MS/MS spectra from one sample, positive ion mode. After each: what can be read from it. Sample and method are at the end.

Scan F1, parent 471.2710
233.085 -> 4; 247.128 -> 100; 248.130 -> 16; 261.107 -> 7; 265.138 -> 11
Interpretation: Tentative formulas, best first: C23H39N2O8+ (100% of fragment height). RT = 5.0 min

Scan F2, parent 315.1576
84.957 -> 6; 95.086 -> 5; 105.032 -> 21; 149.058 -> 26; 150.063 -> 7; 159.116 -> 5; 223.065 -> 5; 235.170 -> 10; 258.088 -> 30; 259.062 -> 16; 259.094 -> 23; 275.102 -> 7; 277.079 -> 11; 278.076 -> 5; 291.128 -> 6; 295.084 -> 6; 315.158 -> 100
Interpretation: C17H24NaO4+; most likely C17H24O4 as [M+Na]+. No structure assigned. Another ion of the same compound would help confirm this. RT = 6.7 min.
Peaks:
- 95.086 = C7H11+
- 259.094 = C13H16NaO4+
- 315.158 = C17H24NaO4+ precursor

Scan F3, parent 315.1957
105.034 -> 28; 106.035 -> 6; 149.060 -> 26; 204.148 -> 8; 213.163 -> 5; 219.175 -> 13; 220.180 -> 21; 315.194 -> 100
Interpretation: C20H27O3+; most likely C20H26O3 as [M+H]+. No structure assigned. RT = 7.1 min.
Ranked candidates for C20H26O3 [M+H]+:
- 15% Estradiol acetate, CC(=O)Oc1ccc2c(c1)CCC1C2CCC2(C)C(O)CCC12
- 85% none of these
Peaks:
- 105.034 = C7H5O+
- 149.060 = C9H9O2+
- 213.163 = C16H21+
- 219.175 = C15H23O+
- 315.194 = C20H27O3+ precursor

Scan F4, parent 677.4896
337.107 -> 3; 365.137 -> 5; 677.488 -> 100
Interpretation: Ion formula probably C35H70N2O8P+. RT = 7.5 min

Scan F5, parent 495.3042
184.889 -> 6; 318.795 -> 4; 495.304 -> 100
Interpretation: Composition C29H45NaO3P+; not identified further. Another ion of the same compound would help confirm this. RT = 9.3 min

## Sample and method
Mass spectrometer: maXis
Method: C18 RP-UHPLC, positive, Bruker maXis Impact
Run type: blank
Dataset: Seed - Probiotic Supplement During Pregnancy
